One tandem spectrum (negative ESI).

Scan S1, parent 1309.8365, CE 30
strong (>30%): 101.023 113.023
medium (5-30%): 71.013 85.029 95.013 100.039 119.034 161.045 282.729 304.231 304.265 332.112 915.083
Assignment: C66H121N2O23-; most likely C66H122N2O23 as [M-H]-. No structure assigned. RT 6.2 min.

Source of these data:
Sample origin: Homo sapiens
Mass spectrometer: Thermo Q Exactive HF hybrid Orbitrap
Sample: time: 6 days; material: iPSC-derived cardiomyocytes; genotype: HADHA mutant; mass range: highmz; method: reversed phase C18, negative mode; treatment: fatty acid supplementation
Title: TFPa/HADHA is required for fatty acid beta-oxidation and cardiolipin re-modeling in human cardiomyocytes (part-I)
